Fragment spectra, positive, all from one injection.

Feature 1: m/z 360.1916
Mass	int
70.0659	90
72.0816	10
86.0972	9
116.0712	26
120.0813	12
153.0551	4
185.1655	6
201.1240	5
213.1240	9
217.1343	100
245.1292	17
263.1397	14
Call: Tentatively Pro-Phe-Pro, O=C(NC(Cc1ccccc1)C(=O)N1CCCC1C(=O)O)C1CCCN1 or a related isomer (C19H25N3O4, [M+H]+). Eluted at 7.4 min.
Peaks: 70.0659 C4H8N+ | 72.0816 C4H10N+ | 86.0972 C5H12N+ | 116.0712 C5H10NO2+ | 120.0813 C8H10N+ | 153.0551 C8H9O3+ | 185.1655 C10H21N2O+ | 201.1240 C9H17N2O3+ | 213.1240 C10H17N2O3+ | 217.1343 C13H17N2O+ | 245.1292 C14H17N2O2+ | 263.1397 C14H19N2O3+ (loss of C5H7NO)
Structure candidates for C19H25N3O4 [M+H]+, most likely first: Pro-Phe-Pro, O=C(NC(Cc1ccccc1)C(=O)N1CCCC1C(=O)O)C1CCCN1, p=43% | Phe-Pro-Pro, NC(Cc1ccccc1)C(=O)N1CCCC1C(=O)N1CCCC1C(=O)O, p=5% | none of these, p=52%

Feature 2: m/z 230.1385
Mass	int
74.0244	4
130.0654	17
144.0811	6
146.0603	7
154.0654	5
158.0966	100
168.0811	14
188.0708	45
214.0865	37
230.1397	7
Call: The ion is C11H20NO4+. This scan alone may not settle the call. Eluted at 7.4 min.
Peaks: 74.0244 C2H4NO2+ | 130.0654 C9H8N+ | 144.0811 C10H10N+ (loss of CH10O4) | 146.0603 C9H8NO+ (loss of C2H12O3) | 158.0966 C11H12N+ (loss of H8O4) | 230.1397 precursor

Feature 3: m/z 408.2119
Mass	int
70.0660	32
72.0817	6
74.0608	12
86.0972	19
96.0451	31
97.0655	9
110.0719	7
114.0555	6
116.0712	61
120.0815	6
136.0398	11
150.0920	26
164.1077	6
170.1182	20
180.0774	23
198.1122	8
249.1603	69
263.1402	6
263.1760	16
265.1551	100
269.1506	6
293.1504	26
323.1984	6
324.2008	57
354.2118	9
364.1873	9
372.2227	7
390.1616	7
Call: Low-mass fragments fit 170.1182 C9H16NO2+, 164.1077 C10H14NO+, 150.0920 C9H12NO+, 120.0815 C8H10N+, 116.0712 C5H10NO2+, 114.0555 C5H8NO2+, 110.0719 C5H8N3+, 97.0655 C6H9O+, 96.0451 C5H6NO+, 86.0972 C5H12N+, 74.0608 C3H8NO+, 72.0817 C4H10N+, 70.0660 C4H8N+. Often a marker: 86.0972 (leucine or isoleucine immonium), 70.0660 (proline immonium); isomers are possible. No confident formula. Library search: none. Eluted at 7.4 min.

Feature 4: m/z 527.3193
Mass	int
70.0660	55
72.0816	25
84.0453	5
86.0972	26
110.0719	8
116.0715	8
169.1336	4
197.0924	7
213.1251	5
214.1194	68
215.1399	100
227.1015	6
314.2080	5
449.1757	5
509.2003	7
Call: Tentative composition C24H43N6O7+. This spectrum alone may not be enough to confirm it. Eluted at 7.4 min.
Peaks: 70.0660 C4H8N+ | 72.0816 C4H10N+ | 84.0453 C4H6NO+ | 86.0972 C5H12N+ | 110.0719 C5H8N3+ | 116.0715 C5H10NO2+ | 169.1336 C9H17N2O+ | 197.0924 C9H13N2O3+ | 213.1251 C10H17N2O3+ | 214.1194 C9H16N3O3+ | 215.1399 C10H19N2O3+ | 314.2080 C15H28N3O4+

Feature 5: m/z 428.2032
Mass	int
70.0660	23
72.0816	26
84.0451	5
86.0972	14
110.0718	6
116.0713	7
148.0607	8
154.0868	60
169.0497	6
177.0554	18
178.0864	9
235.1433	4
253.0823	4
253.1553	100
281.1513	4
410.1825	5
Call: Low-mass fragments fit 154.0868 C8H12NO2+, 116.0713 C5H10NO2+, 110.0718 C5H8N3+, 86.0972 C5H12N+, 84.0451 C4H6NO+, 72.0816 C4H10N+, 70.0660 C4H8N+. Often a marker: 70.0660 (proline immonium); isomers are possible. Tentative formulas, best first: C19H30N3O8+ (score 0.20, explains 97%). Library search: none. Eluted at 7.4 min.

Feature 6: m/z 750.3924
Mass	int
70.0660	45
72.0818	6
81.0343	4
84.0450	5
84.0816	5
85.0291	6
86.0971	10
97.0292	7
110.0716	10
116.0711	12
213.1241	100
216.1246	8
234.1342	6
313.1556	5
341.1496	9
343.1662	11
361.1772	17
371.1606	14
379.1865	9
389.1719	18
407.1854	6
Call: Low-mass fragments fit 116.0711 C5H10NO2+, 110.0716 C5H8N3+, 97.0292 C5H5O2+, 86.0971 C5H12N+, 85.0291 C4H5O2+, 84.0450 C4H6NO+, 70.0660 C4H8N+. Often a marker: 70.0660 (proline immonium); isomers are possible. No confident formula. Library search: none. Eluted at 7.4 min.

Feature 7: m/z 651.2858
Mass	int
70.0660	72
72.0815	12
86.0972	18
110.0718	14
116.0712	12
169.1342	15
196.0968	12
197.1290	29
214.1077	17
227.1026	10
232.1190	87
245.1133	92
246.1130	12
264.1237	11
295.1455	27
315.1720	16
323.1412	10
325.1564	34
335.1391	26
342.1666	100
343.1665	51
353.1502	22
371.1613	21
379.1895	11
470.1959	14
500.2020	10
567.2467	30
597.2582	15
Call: Neutral losses: 3 H2O to 597.2582. Low-mass fragments fit 169.1342 C9H17N2O+, 116.0712 C5H10NO2+, 110.0718 C5H8N3+, 86.0972 C5H12N+, 72.0815 C4H10N+, 70.0660 C4H8N+. Often a marker: 86.0972 (leucine or isoleucine immonium), 70.0660 (proline immonium); isomers are possible. No confident formula. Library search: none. Eluted at 7.4 min.

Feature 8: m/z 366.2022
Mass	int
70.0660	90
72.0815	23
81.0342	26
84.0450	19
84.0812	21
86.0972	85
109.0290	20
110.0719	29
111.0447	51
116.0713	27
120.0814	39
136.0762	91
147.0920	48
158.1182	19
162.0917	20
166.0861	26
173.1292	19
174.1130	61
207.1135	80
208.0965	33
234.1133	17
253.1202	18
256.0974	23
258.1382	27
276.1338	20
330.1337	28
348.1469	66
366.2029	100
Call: Tentative composition C18H28N3O5+. Eluted at 7.4 min.
Peaks: 70.0660 C4H8N+ | 72.0815 C4H10N+ | 81.0342 C5H5O+ | 84.0450 C4H6NO+ | 84.0812 C5H10N+ | 86.0972 C5H12N+ | 109.0290 C6H5O2+ | 110.0719 C5H8N3+ | 111.0447 C6H7O2+ | 116.0713 C5H10NO2+ | 120.0814 C8H10N+ | 136.0762 C8H10NO+ | 147.0920 C9H11N2+ | 158.1182 C8H16NO2+ | 162.0917 C10H12NO+ | 166.0861 C9H12NO2+ | 173.1292 C8H17N2O2+ | 174.1130 C8H16NO3+ | 207.1135 C11H15N2O2+ | 234.1133 C13H16NO3+ | 253.1202 C12H17N2O4+ | 256.0974 C15H14NO3+ | 258.1382 C15H18N2O2+• | 366.2029 precursor
Structure candidates for C18H27N3O5 [M+H]+, most likely first: Ala-Tyr-Ile, CCC(C)C(NC(=O)C(Cc1ccc(O)cc1)NC(=O)C(C)N)C(=O)O, p=13% | Tyr-Ala-Ile, CCC(C)C(NC(=O)C(C)NC(=O)C(N)Cc1ccc(O)cc1)C(=O)O, p=8% | Leu-Ser-Phe, CC(C)CC(N)C(=O)NC(CO)C(=O)NC(Cc1ccccc1)C(=O)O, p=4% | CCC(C)C(NC(=O)C(N)Cc1ccco1)C(=O)N1CCCC1C(=O)O, p=3% | none of these, p=72%

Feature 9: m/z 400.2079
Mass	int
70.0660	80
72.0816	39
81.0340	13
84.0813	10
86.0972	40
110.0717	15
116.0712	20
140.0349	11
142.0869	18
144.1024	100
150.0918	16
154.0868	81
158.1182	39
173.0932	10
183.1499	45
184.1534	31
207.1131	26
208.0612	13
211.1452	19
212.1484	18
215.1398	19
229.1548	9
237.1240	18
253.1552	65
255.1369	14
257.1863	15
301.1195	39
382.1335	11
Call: Tentative formulas, best first: C18H30N3O7+ (score 0.55, explains 92%). The first would be C18H29N3O7 as [M+H]+. If C18H30N3O7+: assigned ions: 301.1195 C16H17N2O4+, 257.1863 C13H25N2O3+, 253.1552 C13H21N2O3+, 237.1240 C12H17N2O3+, 229.1548 C11H21N2O3+, 215.1398 C10H19N2O3+, 211.1452 C11H19N2O2+, 208.0612 C10H10NO4+, 207.1131 C11H15N2O2+, 183.1499 C10H19N2O+, 173.0932 C7H13N2O3+, 158.1182 C8H16NO2+, 154.0868 C8H12NO2+, 150.0918 C9H12NO+, 144.1024 C7H14NO2+, 142.0869 C7H12NO2+, 140.0349 C6H6NO3+, 116.0712 C5H10NO2+, 110.0717 C5H8N3+, 86.0972 C5H12N+, 84.0813 C5H10N+, 81.0340 C5H5O+, 72.0816 C4H10N+, 70.0660 C4H8N+. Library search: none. Eluted at 7.4 min.

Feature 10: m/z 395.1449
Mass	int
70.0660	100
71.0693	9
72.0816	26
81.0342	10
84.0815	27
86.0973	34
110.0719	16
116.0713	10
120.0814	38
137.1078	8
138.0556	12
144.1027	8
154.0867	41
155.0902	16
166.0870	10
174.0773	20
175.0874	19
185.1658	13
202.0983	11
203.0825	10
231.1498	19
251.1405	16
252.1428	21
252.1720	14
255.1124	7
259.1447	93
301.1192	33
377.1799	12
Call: Tentative formulas, best first: C18H23N2O8+ (score 0.51, explains 77%). The first would be C18H22N2O8 as [M+H]+. If C18H23N2O8+: main product ions: 301.1192 C16H17N2O4+, 259.1447 C15H19N2O2+, 251.1405 C13H19N2O3+, 231.1498 C14H19N2O+, 203.0825 C11H11N2O2+, 175.0874 C10H11N2O+, 174.0773 C7H12NO4+, 166.0870 C9H12NO2+, 154.0867 C8H12NO2+, 144.1027 C7H14NO2+, 138.0556 C7H8NO2+, 137.1078 C8H13N2+, 120.0814 C8H10N+, 116.0713 C5H10NO2+, 86.0973 C5H12N+, 84.0815 C5H10N+, 81.0342 C5H5O+, 72.0816 C4H10N+, 70.0660 C4H8N+. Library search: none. Eluted at 7.4 min.

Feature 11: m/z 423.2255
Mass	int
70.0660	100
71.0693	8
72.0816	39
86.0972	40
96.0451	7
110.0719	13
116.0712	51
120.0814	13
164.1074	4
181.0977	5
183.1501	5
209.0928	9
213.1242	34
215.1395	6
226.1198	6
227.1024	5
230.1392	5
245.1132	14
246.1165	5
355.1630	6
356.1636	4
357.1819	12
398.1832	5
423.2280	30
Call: Low-mass fragments fit 120.0814 C8H10N+, 116.0712 C5H10NO2+, 110.0719 C5H8N3+, 96.0451 C5H6NO+, 86.0972 C5H12N+, 72.0816 C4H10N+, 70.0660 C4H8N+. Often a marker: 86.0972 (leucine or isoleucine immonium), 70.0660 (proline immonium); isomers are possible. No confident formula. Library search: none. Eluted at 7.4 min.

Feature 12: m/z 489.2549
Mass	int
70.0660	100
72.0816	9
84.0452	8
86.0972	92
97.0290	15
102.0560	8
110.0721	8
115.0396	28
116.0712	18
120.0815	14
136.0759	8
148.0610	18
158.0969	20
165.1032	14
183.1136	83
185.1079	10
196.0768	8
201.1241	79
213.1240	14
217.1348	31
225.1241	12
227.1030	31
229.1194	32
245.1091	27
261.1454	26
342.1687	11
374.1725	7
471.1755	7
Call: Tentative composition C21H37N4O9+. Eluted at 7.4 min.
Peaks: 70.0660 C4H8N+ | 72.0816 C4H10N+ | 84.0452 C4H6NO+ | 86.0972 C5H12N+ | 97.0290 C5H5O2+ | 102.0560 C4H8NO2+ | 110.0721 C5H8N3+ | 115.0396 C5H7O3+ | 116.0712 C5H10NO2+ | 120.0815 C8H10N+ | 136.0759 C8H10NO+ | 148.0610 C5H10NO4+ | 158.0969 C11H12N+ | 165.1032 C9H13N2O+ | 183.1136 C9H15N2O2+ | 185.1079 C12H13N2+ | 196.0768 C13H10NO+ | 201.1241 C9H17N2O3+ | 213.1240 C10H17N2O3+ | 217.1348 C13H17N2O+ | 225.1241 C11H17N2O3+ | 227.1030 C10H15N2O4+ | 229.1194 C10H17N2O4+ | 245.1091 C17H13N2+ | 261.1454 C11H21N2O5+ | 374.1725 C19H24N3O5+

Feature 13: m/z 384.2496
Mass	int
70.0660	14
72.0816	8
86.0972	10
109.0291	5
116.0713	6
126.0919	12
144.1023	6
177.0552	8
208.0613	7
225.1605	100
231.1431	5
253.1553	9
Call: C19H34N3O5+; most likely C19H33N3O5 as [M+H]+. No structure assigned. Eluted at 7.4 min.
Peaks: 70.0660 C4H8N+ | 72.0816 C4H10N+ | 86.0972 C5H12N+ | 109.0291 C6H5O2+ | 116.0713 C5H10NO2+ | 126.0919 C7H12NO+ | 144.1023 C7H14NO2+ | 177.0552 C10H9O3+ | 208.0613 C10H10NO4+ | 225.1605 C12H21N2O2+ | 253.1553 C13H21N2O3+

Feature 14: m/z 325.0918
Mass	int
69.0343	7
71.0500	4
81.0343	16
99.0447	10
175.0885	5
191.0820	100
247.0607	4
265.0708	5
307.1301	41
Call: Low-mass fragments fit 99.0447 C5H7O2+, 81.0343 C5H5O+, 69.0343 C4H5O+. No confident formula. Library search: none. Eluted at 7.4 min.

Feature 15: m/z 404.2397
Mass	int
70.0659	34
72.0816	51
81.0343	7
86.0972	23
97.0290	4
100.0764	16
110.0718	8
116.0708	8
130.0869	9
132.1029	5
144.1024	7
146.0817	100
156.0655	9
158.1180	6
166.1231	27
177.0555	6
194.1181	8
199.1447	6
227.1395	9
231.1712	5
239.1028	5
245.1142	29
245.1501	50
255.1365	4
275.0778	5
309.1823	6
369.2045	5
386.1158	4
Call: C18H34N3O7+; most likely C18H33N3O7 as [M+H]+. No structure assigned. Eluted at 7.4 min.
Peaks: 70.0659 C4H8N+ | 72.0816 C4H10N+ | 81.0343 C5H5O+ | 86.0972 C5H12N+ | 97.0290 C5H5O2+ | 100.0764 C5H10NO+ | 110.0718 C5H8N3+ | 116.0708 C5H10NO2+ | 130.0869 C6H12NO2+ | 132.1029 C6H14NO2+ | 144.1024 C7H14NO2+ | 146.0817 C6H12NO3+ | 156.0655 C7H10NO3+ | 158.1180 C8H16NO2+ | 166.1231 C10H16NO+ | 177.0555 C10H9O3+ | 194.1181 C11H16NO2+ | 199.1447 C10H19N2O2+ | 227.1395 C11H19N2O3+ | 231.1712 C11H23N2O3+ | 245.1142 C10H17N2O5+ | 245.1501 C11H21N2O4+ | 309.1823 C16H25N2O4+ (loss of C2H9NO3) | 369.2045 C18H29N2O6+ (loss of H2O + NH3)

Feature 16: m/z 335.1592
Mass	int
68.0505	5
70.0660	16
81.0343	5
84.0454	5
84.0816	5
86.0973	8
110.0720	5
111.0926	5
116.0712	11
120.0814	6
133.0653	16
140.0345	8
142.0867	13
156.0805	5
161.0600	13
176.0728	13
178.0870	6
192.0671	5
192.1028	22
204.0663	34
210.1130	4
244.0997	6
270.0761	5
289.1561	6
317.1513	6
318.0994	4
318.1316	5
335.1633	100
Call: C17H23N2O5+; most likely C17H22N2O5 as [M+H]+. No structure assigned. Eluted at 7.4 min.
Peaks: 68.0505 C4H6N+ | 70.0660 C4H8N+ | 81.0343 C5H5O+ | 84.0454 C4H6NO+ | 84.0816 C5H10N+ | 86.0973 C5H12N+ | 111.0926 C6H11N2+ | 116.0712 C5H10NO2+ | 120.0814 C8H10N+ | 133.0653 C9H9O+ | 140.0345 C6H6NO3+ | 142.0867 C7H12NO2+ | 156.0805 C11H10N+ | 161.0600 C10H9O2+ | 178.0870 C10H12NO2+ | 192.0671 C10H10NO3+ | 192.1028 C11H14NO2+ | 204.0663 C11H10NO3+ | 210.1130 C11H16NO3+ | 244.0997 C17H12N2+• | 289.1561 C16H21N2O3+ (loss of CH2O2) | 317.1513 C17H21N2O4+ (loss of H2O) | 335.1633 precursor

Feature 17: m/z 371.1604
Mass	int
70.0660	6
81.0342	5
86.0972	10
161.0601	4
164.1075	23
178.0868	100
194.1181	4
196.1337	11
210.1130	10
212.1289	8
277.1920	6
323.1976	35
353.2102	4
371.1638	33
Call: Low-mass fragments fit 164.1075 C10H14NO+, 86.0972 C5H12N+, 70.0660 C4H8N+. No confident formula. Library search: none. Eluted at 7.4 min.

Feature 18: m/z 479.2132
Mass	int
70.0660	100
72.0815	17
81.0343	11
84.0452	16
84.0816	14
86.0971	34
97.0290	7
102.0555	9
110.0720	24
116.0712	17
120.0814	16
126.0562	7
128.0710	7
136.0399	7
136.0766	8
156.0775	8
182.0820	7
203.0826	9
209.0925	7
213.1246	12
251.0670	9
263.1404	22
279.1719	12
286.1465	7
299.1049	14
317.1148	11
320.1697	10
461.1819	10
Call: Tentative composition C22H31N4O8+. Eluted at 7.4 min.
Peaks: 70.0660 C4H8N+ | 72.0815 C4H10N+ | 81.0343 C5H5O+ | 84.0452 C4H6NO+ | 84.0816 C5H10N+ | 86.0971 C5H12N+ | 97.0290 C5H5O2+ | 102.0555 C4H8NO2+ | 110.0720 C5H8N3+ | 116.0712 C5H10NO2+ | 120.0814 C8H10N+ | 126.0562 C6H8NO2+ | 128.0710 C6H10NO2+ | 136.0399 C7H6NO2+ | 136.0766 C8H10NO+ | 156.0775 C6H10N3O2+ | 182.0820 C9H12NO3+ | 203.0826 C11H11N2O2+ | 209.0925 C10H13N2O3+ | 213.1246 C10H17N2O3+ | 251.0670 C11H11N2O5+ | 263.1404 C14H19N2O3+ | 279.1719 C15H23N2O3+ | 299.1049 C16H15N2O4+ | 317.1148 C16H17N2O5+ | 461.1819 C22H27N3O8+•

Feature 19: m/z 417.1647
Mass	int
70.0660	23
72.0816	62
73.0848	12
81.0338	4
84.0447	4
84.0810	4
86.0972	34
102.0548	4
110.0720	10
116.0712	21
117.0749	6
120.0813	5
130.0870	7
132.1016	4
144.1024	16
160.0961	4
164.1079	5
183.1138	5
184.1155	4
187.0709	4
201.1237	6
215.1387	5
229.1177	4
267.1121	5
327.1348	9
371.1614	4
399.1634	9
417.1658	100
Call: Tentative composition C21H25N2O7+. This scan alone may not settle the call. Eluted at 7.4 min.
Peaks: 70.0660 C4H8N+ | 72.0816 C4H10N+ | 81.0338 C5H5O+ | 84.0447 C4H6NO+ | 84.0810 C5H10N+ | 86.0972 C5H12N+ | 102.0548 C4H8NO2+ | 116.0712 C5H10NO2+ | 120.0813 C8H10N+ | 130.0870 C6H12NO2+ | 132.1016 C6H14NO2+ | 144.1024 C7H14NO2+ | 164.1079 C10H14NO+ | 183.1138 C9H15N2O2+ | 201.1237 C9H17N2O3+ | 327.1348 C18H19N2O4+ (loss of C3H6O3) | 371.1614 C20H23N2O5+ (loss of CH2O2) | 417.1658 precursor

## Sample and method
Source given for the study: cereal vinegar sediment (food)
Instrument: Q Exactive HF-X
Study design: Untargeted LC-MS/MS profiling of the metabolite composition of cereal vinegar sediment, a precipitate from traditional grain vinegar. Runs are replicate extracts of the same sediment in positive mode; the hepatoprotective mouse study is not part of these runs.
Extract: 80% methanol
Method: positive mode, HSS T3, Q Exactive HF-X
Material: cereal vinegar sediment
Title: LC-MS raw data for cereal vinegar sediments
